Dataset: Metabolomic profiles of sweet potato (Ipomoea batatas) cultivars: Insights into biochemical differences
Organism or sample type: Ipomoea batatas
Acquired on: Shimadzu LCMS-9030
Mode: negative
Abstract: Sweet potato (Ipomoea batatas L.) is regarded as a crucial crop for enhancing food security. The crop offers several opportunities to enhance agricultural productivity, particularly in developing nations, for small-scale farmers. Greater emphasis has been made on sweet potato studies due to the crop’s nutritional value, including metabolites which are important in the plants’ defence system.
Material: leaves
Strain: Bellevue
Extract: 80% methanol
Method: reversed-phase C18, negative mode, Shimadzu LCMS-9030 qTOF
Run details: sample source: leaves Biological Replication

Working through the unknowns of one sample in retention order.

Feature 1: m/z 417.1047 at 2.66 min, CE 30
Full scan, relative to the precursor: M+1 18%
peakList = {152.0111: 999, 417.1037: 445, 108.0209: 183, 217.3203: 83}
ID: [M-H]- of C17H22O12; a weak lead is O=C(O)c1cc(OC2OCC(O)C(O)C2OC2OCC(O)(CO)C2O)ccc1O or something close to it. Class: Organooxygen compounds. Confidence 0.52.
Peaks: 108.0209 = C6H4O2-•; 152.0111 = C7H4O4-•; 417.1037 = C17H21O12- (precursor)
Chance of each structure for C17H22O12 [M-H]-: O=C(O)c1cc(OC2OCC(O)C(O)C2OC2OCC(O)(CO)C2O)ccc1O, p=30%; something else, p=70%

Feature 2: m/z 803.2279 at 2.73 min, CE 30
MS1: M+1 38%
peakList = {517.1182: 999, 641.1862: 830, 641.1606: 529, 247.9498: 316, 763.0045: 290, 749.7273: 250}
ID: Tentative composition C34H43O22-. Confidence 0.84.
Peaks: 517.1182 = C21H25O15-; 641.1862 = C32H33O14-

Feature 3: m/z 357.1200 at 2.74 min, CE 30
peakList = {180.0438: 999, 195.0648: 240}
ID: Tentative composition C16H21O9-. A better scan would help confirm this.

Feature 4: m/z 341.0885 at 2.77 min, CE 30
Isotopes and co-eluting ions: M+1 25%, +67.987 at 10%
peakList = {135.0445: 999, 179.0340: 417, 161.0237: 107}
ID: [M-H]- of C15H18O9; probably Caffeic acid hexoside, O=C(C=Cc1ccc(O)c(O)c1)OC1OC(CO)C(O)C(O)C1O or a near isomer. Confidence 0.81.
Peaks: 135.0445 = C8H7O2-; 161.0237 = C9H5O3-; 179.0340 = C9H7O4-
Chance of each structure for C15H18O9 [M-H]-: Caffeic acid hexoside, O=C(C=Cc1ccc(O)c(O)c1)OC1OC(CO)C(O)C(O)C1O, p=13%; O=C(C=Cc1ccc(O)c(O)c1)OC1C(O)C(O)C(O)C(O)C1O, p=5%; O=CC(OC(=O)C=Cc1ccc(O)c(O)c1)C(O)C(O)C(O)CO, p=5%; Glucocaffeic acid, O=C(O)C=Cc1ccc(OC2OC(CO)C(O)C(O)C2O)c(O)c1, p=4%; Caffeic acid 3-glucoside, O=C(O)C=Cc1ccc(O)c(OC2OC(CO)C(O)C(O)C2O)c1, p=3%; something else, p=70%

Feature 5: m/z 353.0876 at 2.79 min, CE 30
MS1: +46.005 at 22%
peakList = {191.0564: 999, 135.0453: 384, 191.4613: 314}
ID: [M-H]- of C16H18O9, probably Chlorogenic Acid, O=C(C=Cc1ccc(O)c(O)c1)OC1CC(O)(C(=O)O)CC(O)C1O. Class: Cinnamic acids and derivatives. Confidence 0.84.
Peaks: 135.0453 = C8H7O2-; 191.0564 = C7H11O6- quinate
Chance of each structure for C16H18O9 [M-H]-: Chlorogenic Acid, O=C(C=Cc1ccc(O)c(O)c1)OC1CC(O)(C(=O)O)CC(O)C1O, p=84%; Cryptochlorogenic acid, O=C(C=Cc1ccc(O)c(O)c1)OC1C(O)CC(O)(C(=O)O)CC1O, p=4%; something else, p=12%

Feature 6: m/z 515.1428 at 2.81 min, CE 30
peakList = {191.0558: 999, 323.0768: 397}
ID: Composition C22H27O14-; not identified further. Confidence 0.98.
Peaks: 191.0558 = C7H11O6-; 323.0768 = C15H15O8-

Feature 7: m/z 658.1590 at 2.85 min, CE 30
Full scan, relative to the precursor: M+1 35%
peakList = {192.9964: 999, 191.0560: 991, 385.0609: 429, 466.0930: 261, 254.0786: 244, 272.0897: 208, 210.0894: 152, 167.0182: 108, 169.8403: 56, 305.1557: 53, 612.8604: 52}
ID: Tentative composition C26H32N3O15S-. Confidence 0.66.
Peaks: 191.0560 = C7H11O6-; 192.9964 = C9H5O3S-; 210.0894 = C11H14O4-•; 254.0786 = C10H12N3O5-; 272.0897 = C12H16O7-•

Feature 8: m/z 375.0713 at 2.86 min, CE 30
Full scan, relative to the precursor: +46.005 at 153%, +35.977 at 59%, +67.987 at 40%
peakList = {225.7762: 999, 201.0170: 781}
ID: Tentative composition C16H16NaO9-. Another ion of the same compound would help confirm this. Much of the strong signal is not assigned to this ion.

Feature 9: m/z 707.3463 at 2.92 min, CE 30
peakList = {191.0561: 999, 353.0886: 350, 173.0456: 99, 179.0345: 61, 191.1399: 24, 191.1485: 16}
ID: Small ions: 173.0456 C7H9O5-. Candidate ion formulas, none certain: C41H47N4O7- (95% of fragment height). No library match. The spectrum may be mixed.

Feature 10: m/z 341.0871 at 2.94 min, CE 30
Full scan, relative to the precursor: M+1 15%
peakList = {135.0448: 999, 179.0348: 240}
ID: [M-H]- of C15H18O9; probably Caffeic acid hexoside, O=C(C=Cc1ccc(O)c(O)c1)OC1OC(CO)C(O)C(O)C1O or a near isomer. Confidence 0.81.
Peaks: 135.0448 = C8H7O2-; 179.0348 = C9H7O4-
Chance of each structure for C15H18O9 [M-H]-: Caffeic acid hexoside, O=C(C=Cc1ccc(O)c(O)c1)OC1OC(CO)C(O)C(O)C1O, p=13%; O=C(C=Cc1ccc(O)c(O)c1)OC1C(O)C(O)C(O)C(O)C1O, p=5%; O=CC(OC(=O)C=Cc1ccc(O)c(O)c1)C(O)C(O)C(O)CO, p=5%; Glucocaffeic acid, O=C(O)C=Cc1ccc(OC2OC(CO)C(O)C(O)C2O)c(O)c1, p=4%; Caffeic acid 3-glucoside, O=C(O)C=Cc1ccc(O)c(OC2OC(CO)C(O)C(O)C2O)c1, p=3%; something else, p=70%

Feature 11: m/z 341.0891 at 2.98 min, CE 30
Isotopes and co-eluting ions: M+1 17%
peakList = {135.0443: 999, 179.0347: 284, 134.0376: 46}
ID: [M-H]- of C15H18O9; probably Caffeic acid 3-glucoside, O=C(O)C=Cc1ccc(O)c(OC2OC(CO)C(O)C(O)C2O)c1 or a near isomer. Class: Organooxygen compounds. Confidence 0.87.
Peaks: 135.0443 = C8H7O2-; 179.0347 = C9H7O4-
Chance of each structure for C15H18O9 [M-H]-: Glucocaffeic acid, O=C(O)C=Cc1ccc(OC2OC(CO)C(O)C(O)C2O)c(O)c1, p=10%; Caffeic acid hexoside, O=C(C=Cc1ccc(O)c(O)c1)OC1OC(CO)C(O)C(O)C1O, p=10%; Caffeic acid 3-glucoside, O=C(O)C=Cc1ccc(O)c(OC2OC(CO)C(O)C(O)C2O)c1, p=6%; something else, p=74%

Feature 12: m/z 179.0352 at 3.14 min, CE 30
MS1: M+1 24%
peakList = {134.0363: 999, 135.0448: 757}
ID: [M-H]- of C9H8O4; probably Caffeic acid, O=C(O)C=Cc1ccc(O)c(O)c1 or a near isomer. Confidence 0.84.
Peaks: 134.0363 = C8H6O2-•; 135.0448 = C8H7O2-
Chance of each structure for C9H8O4 [M-H]-: Caffeic acid, O=C(O)C=Cc1ccc(O)c(O)c1, p=37%; something else, p=63%

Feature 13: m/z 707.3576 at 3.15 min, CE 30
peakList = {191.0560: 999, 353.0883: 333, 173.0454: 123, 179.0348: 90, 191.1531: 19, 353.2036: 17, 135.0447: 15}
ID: Small ions: 173.0454 C7H9O5-. No confident formula. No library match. The spectrum may be mixed.

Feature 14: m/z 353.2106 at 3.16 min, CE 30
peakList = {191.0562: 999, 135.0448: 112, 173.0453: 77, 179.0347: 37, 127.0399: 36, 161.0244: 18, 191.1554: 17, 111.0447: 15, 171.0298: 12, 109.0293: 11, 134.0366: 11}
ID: Candidate ion formulas, none certain: C16H34O6P- (95% of fragment height). Top candidate: [M-H]- of C16H35O6P. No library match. The spectrum may be mixed.

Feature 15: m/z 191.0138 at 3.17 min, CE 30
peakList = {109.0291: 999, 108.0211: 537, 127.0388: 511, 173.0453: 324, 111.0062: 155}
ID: No confident formula. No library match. The spectrum may be mixed.

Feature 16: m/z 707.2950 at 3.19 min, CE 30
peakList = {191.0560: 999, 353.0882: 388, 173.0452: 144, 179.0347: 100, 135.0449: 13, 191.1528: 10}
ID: Candidate ion formulas, none certain: C35H47O15- (96% of fragment height). Top candidate: [M-H]- of C35H48O15. Under C35H47O15-: peaks explained: 353.0882 C16H17O9-, 191.0560 C7H11O6-, 179.0347 C9H7O4-, 173.0452 C7H9O5-. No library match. The spectrum may be mixed.

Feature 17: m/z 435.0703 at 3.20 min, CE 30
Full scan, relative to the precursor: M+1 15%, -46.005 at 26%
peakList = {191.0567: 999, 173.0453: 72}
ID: Tentative composition C17H20ClO11-. Another ion of the same compound would help confirm this. Confidence 0.68.
Peaks: 173.0453 = C7H9O5-; 191.0567 = C7H11O6-

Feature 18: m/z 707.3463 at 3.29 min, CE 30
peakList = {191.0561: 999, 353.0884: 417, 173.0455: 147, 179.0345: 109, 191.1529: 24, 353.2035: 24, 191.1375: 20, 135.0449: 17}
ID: Small ions: 173.0455 C7H9O5-. Candidate ion formulas, none certain: C41H47N4O7- (95% of fragment height). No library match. The spectrum may be mixed.

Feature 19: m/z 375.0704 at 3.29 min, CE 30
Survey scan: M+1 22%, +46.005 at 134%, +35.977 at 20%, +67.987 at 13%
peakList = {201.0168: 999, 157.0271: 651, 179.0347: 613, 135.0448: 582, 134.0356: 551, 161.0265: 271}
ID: [M+Na-2H]- of C16H18O9, probably Chlorogenic Acid, O=C(C=Cc1ccc(O)c(O)c1)OC1CC(O)(C(=O)O)CC(O)C1O. Class: Cinnamic acids and derivatives. Another ion of the same compound would help confirm this. Confidence 0.80.
Peaks: 135.0448 = C8H7O2-; 157.0271 = C8H6NaO2-; 179.0347 = C9H7O4- caffeate; 201.0168 = C9H6NaO4-

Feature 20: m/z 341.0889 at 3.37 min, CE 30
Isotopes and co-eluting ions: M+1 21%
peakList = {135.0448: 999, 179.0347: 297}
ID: [M-H]- of C15H18O9; probably Caffeic acid hexoside, O=C(C=Cc1ccc(O)c(O)c1)OC1OC(CO)C(O)C(O)C1O or a near isomer. Confidence 0.81.
Peaks: 135.0448 = C8H7O2-; 179.0347 = C9H7O4-
Chance of each structure for C15H18O9 [M-H]-: Caffeic acid hexoside, O=C(C=Cc1ccc(O)c(O)c1)OC1OC(CO)C(O)C(O)C1O, p=13%; O=C(C=Cc1ccc(O)c(O)c1)OC1C(O)C(O)C(O)C(O)C1O, p=5%; O=CC(OC(=O)C=Cc1ccc(O)c(O)c1)C(O)C(O)C(O)CO, p=5%; Glucocaffeic acid, O=C(O)C=Cc1ccc(OC2OC(CO)C(O)C(O)C2O)c(O)c1, p=4%; Caffeic acid 3-glucoside, O=C(O)C=Cc1ccc(O)c(OC2OC(CO)C(O)C(O)C2O)c1, p=3%; something else, p=70%

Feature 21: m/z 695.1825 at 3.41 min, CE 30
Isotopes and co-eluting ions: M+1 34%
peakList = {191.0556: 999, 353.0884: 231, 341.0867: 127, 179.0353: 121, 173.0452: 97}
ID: Likely formula C31H36O18 ([M-H]-, ion C31H35O18-). Confidence 0.78.
Peaks: 173.0452 = C7H9O5-; 179.0353 = C9H7O4-; 191.0556 = C7H11O6-; 341.0867 = C15H17O9-; 353.0884 = C16H17O9-

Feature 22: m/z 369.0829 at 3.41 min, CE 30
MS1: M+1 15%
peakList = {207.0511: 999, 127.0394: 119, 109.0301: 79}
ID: Likely formula C16H18O10 ([M-H]-, ion C16H17O10-). Confidence 1.00.
Peaks: 109.0301 = C6H5O2-; 127.0394 = C6H7O3-; 207.0511 = C7H11O7-
Chance of each structure for C16H18O10 [M-H]-: O=C(C=Cc1ccc(O)c(O)c1)OC1CC(O)(C(=O)O)C(O)C(O)C1O, p=12%; O=C(C=Cc1ccc(O)c(O)c1)OC1C(O)C(O)CC(O)(C(=O)O)C1O (in silico), p=6%; something else, p=82%

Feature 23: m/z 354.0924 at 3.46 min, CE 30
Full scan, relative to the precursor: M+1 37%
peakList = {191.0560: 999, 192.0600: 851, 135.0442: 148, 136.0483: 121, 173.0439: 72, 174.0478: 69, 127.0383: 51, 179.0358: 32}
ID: [M-H]- of C16H18O9, probably Chlorogenic Acid, O=C(C=Cc1ccc(O)c(O)c1)OC1CC(O)(C(=O)O)CC(O)C1O. Class: Cinnamic acids and derivatives. The selected precursor is its M+1 isotope peak. Confidence 0.80.

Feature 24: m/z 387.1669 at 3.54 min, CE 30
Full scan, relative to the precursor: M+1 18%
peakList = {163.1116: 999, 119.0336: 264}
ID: Tentative composition C18H27O9-. A better scan would help confirm this.

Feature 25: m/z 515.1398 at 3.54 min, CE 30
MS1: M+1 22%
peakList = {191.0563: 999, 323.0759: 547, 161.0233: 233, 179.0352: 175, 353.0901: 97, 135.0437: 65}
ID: Tentative composition C22H27O14-. A better scan would help confirm this. Confidence 0.78.
Peaks: 161.0233 = C9H5O3-; 179.0352 = C9H7O4-; 191.0563 = C7H11O6-; 323.0759 = C15H15O8-

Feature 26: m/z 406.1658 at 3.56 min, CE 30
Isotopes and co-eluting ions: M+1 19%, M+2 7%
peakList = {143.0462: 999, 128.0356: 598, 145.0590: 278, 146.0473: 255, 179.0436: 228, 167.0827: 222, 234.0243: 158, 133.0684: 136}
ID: [M-H]- of C16H29N3O7S; a weak lead is CCCCCC(O)SCC(NC(=O)CCC(N)C(=O)O)C(=O)NCC(=O)O or something close to it. Class: Carboxylic acids and derivatives. Confidence 0.51.
Peaks: 128.0356 = C5H6NO3-; 133.0684 = C6H13OS-; 143.0462 = C5H7N2O3-; 167.0827 = C8H11N2O2-

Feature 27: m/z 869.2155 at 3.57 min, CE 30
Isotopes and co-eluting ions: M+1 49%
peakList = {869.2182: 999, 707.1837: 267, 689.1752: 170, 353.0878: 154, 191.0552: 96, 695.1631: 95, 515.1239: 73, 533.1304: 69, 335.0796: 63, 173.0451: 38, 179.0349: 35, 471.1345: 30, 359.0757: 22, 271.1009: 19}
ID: Likely formula C41H42O21 ([M-H]-, ion C41H41O21-). Confidence 0.79.
Peaks: 173.0451 = C7H9O5-; 179.0349 = C9H7O4-; 191.0552 = C7H11O6-; 353.0878 = C16H17O9-; 359.0757 = C18H15O8-; 471.1345 = C17H27O15-; 515.1239 = C18H27O17-; 533.1304 = C25H25O13-; 695.1631 = C34H31O16-; 707.1837 = C32H35O18-; 869.2182 = C41H41O21- (precursor)

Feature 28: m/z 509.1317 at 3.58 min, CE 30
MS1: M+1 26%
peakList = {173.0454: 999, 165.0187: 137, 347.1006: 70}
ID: Composition C23H25O13-; not identified further. Confidence 0.97.
Peaks: 165.0187 = C8H5O4-; 173.0454 = C7H9O5-

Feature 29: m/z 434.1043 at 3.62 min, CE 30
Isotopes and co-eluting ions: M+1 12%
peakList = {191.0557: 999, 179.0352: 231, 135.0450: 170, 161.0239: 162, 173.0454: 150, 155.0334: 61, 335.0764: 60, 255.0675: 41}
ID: Reads as multiply charged ion. Another ion of the same compound would help confirm this. Confidence 0.90.
